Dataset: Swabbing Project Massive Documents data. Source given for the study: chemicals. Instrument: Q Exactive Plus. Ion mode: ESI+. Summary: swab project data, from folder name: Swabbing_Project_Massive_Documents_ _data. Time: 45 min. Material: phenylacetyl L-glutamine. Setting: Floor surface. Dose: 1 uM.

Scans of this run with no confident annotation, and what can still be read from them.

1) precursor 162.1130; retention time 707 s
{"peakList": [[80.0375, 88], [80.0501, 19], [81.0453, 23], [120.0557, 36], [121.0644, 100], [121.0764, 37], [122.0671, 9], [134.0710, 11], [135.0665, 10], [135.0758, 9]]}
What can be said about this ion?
Best ion formula, uncertain: C7H16NO3+. The call may need more than this one scan. Some main peaks are unassigned, so the spectrum may be mixed.

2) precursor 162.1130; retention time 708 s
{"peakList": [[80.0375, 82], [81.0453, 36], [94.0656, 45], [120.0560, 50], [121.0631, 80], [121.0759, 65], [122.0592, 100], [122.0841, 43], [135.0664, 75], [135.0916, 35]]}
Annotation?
Best ion formula, uncertain: C7H16NO3+. The call may need more than this one scan. Some main peaks are unassigned, so the spectrum may be mixed.

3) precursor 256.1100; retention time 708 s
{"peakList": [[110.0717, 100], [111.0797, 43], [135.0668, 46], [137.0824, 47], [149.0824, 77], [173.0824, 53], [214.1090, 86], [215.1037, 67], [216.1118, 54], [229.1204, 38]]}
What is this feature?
Likely magnesium adduct ion: MgC18H16+.

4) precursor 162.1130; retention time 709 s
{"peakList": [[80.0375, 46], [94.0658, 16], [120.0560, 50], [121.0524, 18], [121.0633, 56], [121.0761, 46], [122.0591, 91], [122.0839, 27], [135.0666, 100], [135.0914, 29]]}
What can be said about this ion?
Best ion formula, uncertain: C7H16NO3+. The call may need more than this one scan.

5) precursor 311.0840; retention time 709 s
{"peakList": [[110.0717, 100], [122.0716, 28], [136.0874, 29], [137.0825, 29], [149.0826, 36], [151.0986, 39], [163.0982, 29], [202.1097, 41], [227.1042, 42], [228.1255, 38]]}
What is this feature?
Unassigned.

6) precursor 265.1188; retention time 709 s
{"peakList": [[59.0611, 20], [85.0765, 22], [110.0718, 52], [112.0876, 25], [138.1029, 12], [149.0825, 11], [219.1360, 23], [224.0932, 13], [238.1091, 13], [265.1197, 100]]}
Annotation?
By mass alone: 85.0765 C4H9N2+, 59.0611 C2H7N2+.

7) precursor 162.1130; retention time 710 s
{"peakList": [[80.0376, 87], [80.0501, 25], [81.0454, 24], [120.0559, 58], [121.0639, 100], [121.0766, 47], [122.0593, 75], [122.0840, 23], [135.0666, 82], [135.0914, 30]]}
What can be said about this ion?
By mass alone: 135.0914 C8H11N2+.

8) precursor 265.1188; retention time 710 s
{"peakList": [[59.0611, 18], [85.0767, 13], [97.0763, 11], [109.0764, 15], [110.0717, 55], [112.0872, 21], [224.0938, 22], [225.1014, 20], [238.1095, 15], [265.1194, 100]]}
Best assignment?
Best ion formula, uncertain: C13H17N2O4+. The call may need more than this one scan.
Assigned peaks: 59.0611 C2H7N2+ | 85.0767 C4H9N2+ | 97.0763 C5H9N2+ | 109.0764 C6H9N2+ | 225.1014 C11H15NO4+• | 265.1194 precursor

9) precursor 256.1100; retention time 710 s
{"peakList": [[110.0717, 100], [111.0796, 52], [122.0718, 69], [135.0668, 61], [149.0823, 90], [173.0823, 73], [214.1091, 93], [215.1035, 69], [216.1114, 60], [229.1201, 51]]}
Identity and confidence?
Likely magnesium adduct ion: MgC18H16+.

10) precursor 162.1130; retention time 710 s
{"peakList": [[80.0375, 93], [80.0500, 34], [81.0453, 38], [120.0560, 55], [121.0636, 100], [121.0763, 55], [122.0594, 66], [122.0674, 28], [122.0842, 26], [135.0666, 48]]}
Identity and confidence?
Ion formula C7H16NO3+; adduct and structure open. A better scan would help confirm this. Some main peaks are unassigned, so the spectrum may be mixed.

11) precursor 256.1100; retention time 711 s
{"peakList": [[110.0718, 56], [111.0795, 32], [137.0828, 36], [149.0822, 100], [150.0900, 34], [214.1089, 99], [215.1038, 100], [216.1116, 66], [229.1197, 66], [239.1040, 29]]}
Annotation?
Likely magnesium adduct ion: MgC18H16+.

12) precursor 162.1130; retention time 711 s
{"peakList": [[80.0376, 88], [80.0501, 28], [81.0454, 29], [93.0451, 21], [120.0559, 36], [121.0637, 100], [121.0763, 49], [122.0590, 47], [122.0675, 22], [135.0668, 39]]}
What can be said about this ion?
Ion formula C7H16NO3+; adduct and structure open. A better scan would help confirm this. Some main peaks are unassigned, so the spectrum may be mixed.

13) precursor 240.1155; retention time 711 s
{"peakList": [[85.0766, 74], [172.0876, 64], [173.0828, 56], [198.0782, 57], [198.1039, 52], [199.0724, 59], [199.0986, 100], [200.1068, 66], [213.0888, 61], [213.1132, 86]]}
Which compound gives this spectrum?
Likely calcium adduct ion: CaC10H20N2O2+.

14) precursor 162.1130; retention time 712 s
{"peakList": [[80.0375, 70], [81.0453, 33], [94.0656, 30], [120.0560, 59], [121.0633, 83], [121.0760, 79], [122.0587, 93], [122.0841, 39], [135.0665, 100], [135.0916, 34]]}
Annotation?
Ion formula C7H16NO3+; adduct and structure open. A better scan would help confirm this. Some main peaks are unassigned, so the spectrum may be mixed.

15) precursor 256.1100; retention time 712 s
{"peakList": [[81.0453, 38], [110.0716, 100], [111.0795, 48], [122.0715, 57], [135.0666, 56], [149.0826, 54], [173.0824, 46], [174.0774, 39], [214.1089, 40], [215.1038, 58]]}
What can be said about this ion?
By mass alone: 81.0453 C4H5N2+.

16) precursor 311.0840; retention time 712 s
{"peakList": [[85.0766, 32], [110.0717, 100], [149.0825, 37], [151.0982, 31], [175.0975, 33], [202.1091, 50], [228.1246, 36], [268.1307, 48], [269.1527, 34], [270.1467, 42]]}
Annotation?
By mass alone: 85.0766 C4H9N2+.

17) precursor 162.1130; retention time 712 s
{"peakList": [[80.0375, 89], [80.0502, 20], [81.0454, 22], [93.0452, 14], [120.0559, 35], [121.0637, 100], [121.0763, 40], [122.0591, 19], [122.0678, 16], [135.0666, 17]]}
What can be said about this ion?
Ion formula C7H16NO3+; adduct and structure open. A better scan would help confirm this. Some main peaks are unassigned, so the spectrum may be mixed.

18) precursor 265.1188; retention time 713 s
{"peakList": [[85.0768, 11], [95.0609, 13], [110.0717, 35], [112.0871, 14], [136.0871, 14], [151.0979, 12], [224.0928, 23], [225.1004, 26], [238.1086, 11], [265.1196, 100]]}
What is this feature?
Candidate ion formulas, none certain: C13H17N2O4+ (score 0.59, explains 71%). If right, neutral C13H16N2O4, [M+H]+. If C13H17N2O4+: peaks explained: 238.1086 C12H16NO4+, 224.0928 C11H14NO4+, 95.0609 C5H7N2+, 85.0768 C4H9N2+. Precursor loses HCN to 238.1086.

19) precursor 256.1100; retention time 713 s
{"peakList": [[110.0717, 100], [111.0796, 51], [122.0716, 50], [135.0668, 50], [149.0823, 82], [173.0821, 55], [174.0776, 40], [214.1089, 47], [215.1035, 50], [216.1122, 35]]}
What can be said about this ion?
No annotation.

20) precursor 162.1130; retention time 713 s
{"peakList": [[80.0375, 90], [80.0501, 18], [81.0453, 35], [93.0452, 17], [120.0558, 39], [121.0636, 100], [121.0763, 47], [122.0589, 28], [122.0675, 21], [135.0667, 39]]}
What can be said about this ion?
Ion formula C7H16NO3+; adduct and structure open. A better scan would help confirm this. Some main peaks are unassigned, so the spectrum may be mixed.

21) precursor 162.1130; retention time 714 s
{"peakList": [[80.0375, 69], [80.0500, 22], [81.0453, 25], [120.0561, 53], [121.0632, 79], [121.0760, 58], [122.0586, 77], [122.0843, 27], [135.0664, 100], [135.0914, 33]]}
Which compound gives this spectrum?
Ion formula C7H16NO3+; adduct and structure open. A better scan would help confirm this.

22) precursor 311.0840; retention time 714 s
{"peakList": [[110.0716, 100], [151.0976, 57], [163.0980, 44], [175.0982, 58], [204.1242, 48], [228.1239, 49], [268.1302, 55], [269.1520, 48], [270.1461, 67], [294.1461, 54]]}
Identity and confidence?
No annotation.

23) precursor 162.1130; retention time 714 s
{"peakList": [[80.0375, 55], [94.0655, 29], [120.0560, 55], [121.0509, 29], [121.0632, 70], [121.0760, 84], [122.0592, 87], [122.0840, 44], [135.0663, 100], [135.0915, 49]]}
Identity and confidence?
Ion formula C7H16NO3+; adduct and structure open. A better scan would help confirm this.

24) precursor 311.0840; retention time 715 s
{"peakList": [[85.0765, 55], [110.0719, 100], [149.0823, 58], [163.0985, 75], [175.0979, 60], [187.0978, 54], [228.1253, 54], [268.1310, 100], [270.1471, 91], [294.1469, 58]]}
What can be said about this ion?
By mass alone: 85.0765 C4H9N2+.

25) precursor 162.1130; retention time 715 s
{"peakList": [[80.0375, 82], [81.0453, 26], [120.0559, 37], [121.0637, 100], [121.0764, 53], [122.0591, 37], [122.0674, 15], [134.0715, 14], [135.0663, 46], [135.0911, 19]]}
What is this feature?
Ion formula C7H16NO3+; adduct and structure open. A better scan would help confirm this.

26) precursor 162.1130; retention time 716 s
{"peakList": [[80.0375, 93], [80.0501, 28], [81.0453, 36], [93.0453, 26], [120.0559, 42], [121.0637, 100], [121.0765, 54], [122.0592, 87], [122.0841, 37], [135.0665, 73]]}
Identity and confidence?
Ion formula C7H16NO3+; adduct and structure open. A better scan would help confirm this. Some main peaks are unassigned, so the spectrum may be mixed.

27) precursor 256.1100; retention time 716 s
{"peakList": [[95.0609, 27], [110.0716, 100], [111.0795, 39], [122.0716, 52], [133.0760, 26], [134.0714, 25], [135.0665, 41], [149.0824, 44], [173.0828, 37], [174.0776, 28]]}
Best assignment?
Likely inorganic or metal-containing ion. A better scan would help confirm this.

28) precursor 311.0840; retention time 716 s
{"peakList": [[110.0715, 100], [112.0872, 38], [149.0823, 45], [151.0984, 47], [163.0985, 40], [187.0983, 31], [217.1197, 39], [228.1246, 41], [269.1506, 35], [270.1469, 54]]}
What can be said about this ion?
Unknown.

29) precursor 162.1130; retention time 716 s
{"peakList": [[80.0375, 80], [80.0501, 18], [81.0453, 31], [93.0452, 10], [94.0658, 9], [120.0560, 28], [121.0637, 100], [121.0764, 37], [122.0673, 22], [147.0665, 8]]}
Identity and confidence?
Ion formula C7H16NO3+; adduct and structure open. A better scan would help confirm this. Some main peaks are unassigned, so the spectrum may be mixed.

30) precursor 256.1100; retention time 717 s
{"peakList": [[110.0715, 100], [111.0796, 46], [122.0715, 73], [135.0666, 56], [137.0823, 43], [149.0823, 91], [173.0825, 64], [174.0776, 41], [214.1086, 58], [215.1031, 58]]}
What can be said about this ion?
Likely inorganic or metal-containing ion. A better scan would help confirm this.
